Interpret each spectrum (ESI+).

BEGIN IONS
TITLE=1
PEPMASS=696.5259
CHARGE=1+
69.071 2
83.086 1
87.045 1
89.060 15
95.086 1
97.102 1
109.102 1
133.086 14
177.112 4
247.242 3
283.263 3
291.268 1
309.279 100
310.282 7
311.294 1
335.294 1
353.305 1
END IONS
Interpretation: Tentatively CCCCCCCCC=CCCCCCCCC(=O)OCCOCCOCCOCCOCCOCCOCCOCCOCCO or a related isomer (C36H70O11, [M+NH4]+). Class: Fatty Acyls. It comes off at 3561 s.
Peaks: 89.060 C4H9O2+; 133.086 C6H13O3+; 309.279 C20H37O2+
Ranked candidates for C36H70O11 [M+NH4]+: CCCCCCCCC=CCCCCCCCC(=O)OCCOCCOCCOCCOCCOCCOCCOCCOCCO (0.65); other (0.35)

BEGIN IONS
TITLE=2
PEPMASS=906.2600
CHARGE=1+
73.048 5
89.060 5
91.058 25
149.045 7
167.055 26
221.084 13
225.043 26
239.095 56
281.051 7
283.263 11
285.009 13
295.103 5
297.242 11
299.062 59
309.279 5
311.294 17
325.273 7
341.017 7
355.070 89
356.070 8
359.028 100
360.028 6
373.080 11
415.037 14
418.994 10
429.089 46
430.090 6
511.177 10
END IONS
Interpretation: Reads as siloxane background ion. It comes off at 3528 s.

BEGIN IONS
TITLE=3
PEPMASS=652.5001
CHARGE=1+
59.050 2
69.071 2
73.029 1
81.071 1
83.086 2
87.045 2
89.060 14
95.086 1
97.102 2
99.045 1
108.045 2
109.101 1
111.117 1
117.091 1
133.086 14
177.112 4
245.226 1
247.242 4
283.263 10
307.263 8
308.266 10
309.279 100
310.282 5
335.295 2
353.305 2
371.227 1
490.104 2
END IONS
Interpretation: Tentatively CCCCCCCCC=CCCCCCCCC(=O)OCCOCCOCCOCCOCCOCCOCCOCCO or a related isomer (C34H66O10, [M+NH4]+). Class: Fatty Acyls. It comes off at 3518 s.
Peaks: 283.263 C18H35O2+; 307.263 C20H35O2+; 309.279 C20H37O2+
Ranked candidates for C34H66O10 [M+NH4]+: CCCCCCCCC=CCCCCCCCC(=O)OCCOCCOCCOCCOCCOCCOCCOCCO (0.57); other (0.43)

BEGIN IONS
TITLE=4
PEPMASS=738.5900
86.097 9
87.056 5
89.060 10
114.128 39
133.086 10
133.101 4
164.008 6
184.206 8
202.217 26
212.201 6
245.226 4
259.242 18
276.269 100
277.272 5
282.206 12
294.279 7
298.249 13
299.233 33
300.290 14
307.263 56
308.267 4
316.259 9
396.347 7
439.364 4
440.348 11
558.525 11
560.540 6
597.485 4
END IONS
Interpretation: Likely formula C43H79NO8 ([M+H]+, ion C43H80NO8+). Class: Sphingolipids. It comes off at 3522 s.
Peaks: 86.097 C5H12N+; 114.128 C7H16N+; 184.206 C12H26N+; 202.217 C12H28NO+; 212.201 C13H26NO+; 245.226 C18H29+; 259.242 C19H31+; 276.269 C19H34N+; 282.206 C16H28NO3+; 294.279 C19H36NO+; 300.290 C18H38NO2+; 307.263 C20H35O2+; 396.347 C24H46NO3+; 558.525 C37H68NO2+ loss of C6H12O6; 560.540 C37H70NO2+ loss of C6H10O6

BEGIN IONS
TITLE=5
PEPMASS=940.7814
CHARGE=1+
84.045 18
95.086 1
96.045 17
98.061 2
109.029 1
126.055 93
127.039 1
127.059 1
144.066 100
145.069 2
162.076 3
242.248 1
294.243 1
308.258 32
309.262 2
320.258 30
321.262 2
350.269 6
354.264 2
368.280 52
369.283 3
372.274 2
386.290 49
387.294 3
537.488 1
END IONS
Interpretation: Low-mass fragments fit 144.066 C6H10NO3+, 96.045 C5H6NO+, 84.045 C4H6NO+. Commonly read as 84.045 (glutamate or glutamine fragment), though other structures fit. It comes off at 3549 s.

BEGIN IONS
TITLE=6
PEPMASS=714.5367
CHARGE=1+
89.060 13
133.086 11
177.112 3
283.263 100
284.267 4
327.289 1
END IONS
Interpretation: [M+NH4]+ of C36H72O12; probably CCCCCCCCCCCCCCCC(=O)OCCOCCOCCOCCOCCOCCOCCOCCOCCOCCO or a near isomer. Class: Fatty Acyls. It comes off at 3521 s.
Peaks: 89.060 C4H9O2+; 133.086 C6H13O3+; 283.263 C18H35O2+
Ranked candidates for C36H72O12 [M+NH4]+: CCCCCCCCCCCCCCCC(=O)OCCOCCOCCOCCOCCOCCOCCOCCOCCOCCO (0.74); other (0.26)

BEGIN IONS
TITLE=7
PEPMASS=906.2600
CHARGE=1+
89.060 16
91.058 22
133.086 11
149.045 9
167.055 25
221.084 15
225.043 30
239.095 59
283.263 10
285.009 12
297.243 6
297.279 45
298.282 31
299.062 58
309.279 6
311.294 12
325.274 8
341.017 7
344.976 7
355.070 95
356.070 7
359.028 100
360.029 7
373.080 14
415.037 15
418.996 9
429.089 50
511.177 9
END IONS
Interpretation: Reads as siloxane background ion. It comes off at 3572 s.

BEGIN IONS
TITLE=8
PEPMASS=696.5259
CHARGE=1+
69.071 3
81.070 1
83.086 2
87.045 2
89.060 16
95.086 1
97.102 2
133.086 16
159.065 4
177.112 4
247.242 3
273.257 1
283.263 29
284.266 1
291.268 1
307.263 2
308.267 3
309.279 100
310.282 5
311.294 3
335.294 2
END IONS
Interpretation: Tentatively CCCCCCCCC=CCCCCCCCC(=O)OCCOCCOCCOCCOCCOCCOCCOCCOCCO or a related isomer (C36H70O11, [M+NH4]+). Class: Fatty Acyls. It comes off at 3529 s.
Peaks: 89.060 C4H9O2+; 133.086 C6H13O3+; 283.263 C18H35O2+; 309.279 C20H37O2+
Ranked candidates for C36H70O11 [M+NH4]+: CCCCCCCCC=CCCCCCCCC(=O)OCCOCCOCCOCCOCCOCCOCCOCCOCCO (0.63); other (0.37)

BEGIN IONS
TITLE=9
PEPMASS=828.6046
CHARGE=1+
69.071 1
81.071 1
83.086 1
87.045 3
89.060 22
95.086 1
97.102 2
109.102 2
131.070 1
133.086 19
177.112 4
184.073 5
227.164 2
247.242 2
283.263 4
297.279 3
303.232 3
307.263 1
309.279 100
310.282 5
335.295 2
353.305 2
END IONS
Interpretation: Tentatively CCCCCCCCC=CCCCCCCCC(=O)OCCOCCOCCOCCOCCOCCOCCOCCOCCOCCOCCOCCO or a related isomer (C42H82O14, [M+NH4]+). It comes off at 3557 s.
Peaks: 89.060 C4H9O2+; 133.086 C6H13O3+; 177.112 C8H17O4+; 309.279 C20H37O2+
Ranked candidates for C42H82O14 [M+NH4]+: CCCCCCCCC=CCCCCCCCC(=O)OCCOCCOCCOCCOCCOCCOCCOCCOCCOCCOCCOCCO (0.68); other (0.32)

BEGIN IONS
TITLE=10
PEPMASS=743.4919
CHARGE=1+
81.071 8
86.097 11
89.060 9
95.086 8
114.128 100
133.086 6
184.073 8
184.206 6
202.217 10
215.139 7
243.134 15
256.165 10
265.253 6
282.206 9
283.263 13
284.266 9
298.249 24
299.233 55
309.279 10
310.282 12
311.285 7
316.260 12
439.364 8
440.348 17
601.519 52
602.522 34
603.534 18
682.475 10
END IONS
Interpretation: Tentative composition C36H67N6O10+. It comes off at 3526 s.
Peaks: 81.071 C6H9+; 86.097 C5H12N+; 95.086 C7H11+; 114.128 C7H16N+; 184.206 C12H26N+; 202.217 C12H28NO+; 215.139 C10H19N2O3+; 243.134 C11H19N2O4+; 256.165 C12H22N3O3+; 265.253 C18H33O+; 282.206 C16H28NO3+; 283.263 C18H35O2+; 298.249 C16H32N3O2+; 299.233 C16H31N2O3+; 309.279 C20H37O2+; 316.260 C16H34N3O3+; 439.364 C24H47N4O3+; 682.475 C35H64N5O8+ loss of CH3NO2

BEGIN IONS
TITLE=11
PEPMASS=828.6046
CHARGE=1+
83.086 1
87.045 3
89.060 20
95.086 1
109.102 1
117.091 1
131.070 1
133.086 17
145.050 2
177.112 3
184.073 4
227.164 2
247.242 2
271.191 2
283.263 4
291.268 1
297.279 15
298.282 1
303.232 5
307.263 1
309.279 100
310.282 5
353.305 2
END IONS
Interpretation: Tentatively CCCCCCCCC=CCCCCCCCC(=O)OCCOCCOCCOCCOCCOCCOCCOCCOCCOCCOCCOCCO or a related isomer (C42H82O14, [M+NH4]+). It comes off at 3574 s.
Peaks: 89.060 C4H9O2+; 133.086 C6H13O3+; 297.279 C19H37O2+; 303.232 C20H31O2+; 309.279 C20H37O2+
Ranked candidates for C42H82O14 [M+NH4]+: CCCCCCCCC=CCCCCCCCC(=O)OCCOCCOCCOCCOCCOCCOCCOCCOCCOCCOCCOCCO (0.66); other (0.34)

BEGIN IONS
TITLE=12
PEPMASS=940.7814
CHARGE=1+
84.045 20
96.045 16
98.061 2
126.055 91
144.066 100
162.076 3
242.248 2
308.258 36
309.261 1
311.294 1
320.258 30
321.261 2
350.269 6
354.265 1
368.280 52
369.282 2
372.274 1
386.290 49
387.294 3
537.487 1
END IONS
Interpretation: Low-mass fragments fit 144.066 C6H10NO3+, 96.045 C5H6NO+, 84.045 C4H6NO+. Commonly read as 84.045 (glutamate or glutamine fragment), though other structures fit. It comes off at 3565 s.

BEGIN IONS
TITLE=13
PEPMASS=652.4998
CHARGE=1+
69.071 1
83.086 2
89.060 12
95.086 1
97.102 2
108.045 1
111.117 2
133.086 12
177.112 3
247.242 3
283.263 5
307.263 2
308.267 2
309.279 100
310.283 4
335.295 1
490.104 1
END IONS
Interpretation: Tentatively CCCCCCCCC=CCCCCCCCC(=O)OCCOCCOCCOCCOCCOCCOCCOCCO or a related isomer (C34H66O10, [M+NH4]+). Class: Fatty Acyls. It comes off at 3552 s.
Peaks: 283.263 C18H35O2+; 309.279 C20H37O2+
Ranked candidates for C34H66O10 [M+NH4]+: CCCCCCCCC=CCCCCCCCC(=O)OCCOCCOCCOCCOCCOCCOCCOCCO (0.58); other (0.42)

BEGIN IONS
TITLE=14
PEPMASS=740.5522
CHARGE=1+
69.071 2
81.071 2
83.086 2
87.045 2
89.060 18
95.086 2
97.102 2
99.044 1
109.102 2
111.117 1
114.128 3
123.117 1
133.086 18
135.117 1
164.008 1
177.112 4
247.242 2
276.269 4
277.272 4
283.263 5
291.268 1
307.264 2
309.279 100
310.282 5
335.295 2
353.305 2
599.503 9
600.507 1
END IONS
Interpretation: Likely formula C38H74O12 ([M+NH4]+, ion C38H78NO12+). It comes off at 3548 s.
Peaks: 89.060 C4H9O2+; 133.086 C6H13O3+; 177.112 C8H17O4+; 276.269 C19H34N+; 283.263 C18H35O2+; 309.279 C20H37O2+
Ranked candidates for C38H74O12 [M+NH4]+: CCCCCCCCC=CCCCCCCCC(=O)OCCOCCOCCOCCOCCOCCOCCOCCOCCOCCO (in silico) (0.16); other (0.84)

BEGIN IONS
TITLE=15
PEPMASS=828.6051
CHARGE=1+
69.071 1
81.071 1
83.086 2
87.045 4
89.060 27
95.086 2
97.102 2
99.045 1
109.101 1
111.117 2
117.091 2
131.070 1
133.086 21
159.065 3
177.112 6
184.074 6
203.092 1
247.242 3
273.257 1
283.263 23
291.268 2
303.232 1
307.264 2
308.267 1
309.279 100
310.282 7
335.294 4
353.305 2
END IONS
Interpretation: Tentatively CCCCCCCCC=CCCCCCCCC(=O)OCCOCCOCCOCCOCCOCCOCCOCCOCCOCCOCCOCCO or a related isomer (C42H82O14, [M+NH4]+). It comes off at 3523 s.
Peaks: 89.060 C4H9O2+; 133.086 C6H13O3+; 177.112 C8H17O4+; 283.263 C18H35O2+; 309.279 C20H37O2+
Ranked candidates for C42H82O14 [M+NH4]+: CCCCCCCCC=CCCCCCCCC(=O)OCCOCCOCCOCCOCCOCCOCCOCCOCCOCCOCCOCCO (0.66); other (0.34)

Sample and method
Sample origin: Aspergillus nidulans
Acquired on: Q Exactive
Preparation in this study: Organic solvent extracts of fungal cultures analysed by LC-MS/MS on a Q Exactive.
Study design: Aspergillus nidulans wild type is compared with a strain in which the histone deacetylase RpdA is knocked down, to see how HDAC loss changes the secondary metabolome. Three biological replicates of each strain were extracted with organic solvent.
Genotype: rpdA knockdown
Strain: FGSC A4
Extract: organic solvent extract
Data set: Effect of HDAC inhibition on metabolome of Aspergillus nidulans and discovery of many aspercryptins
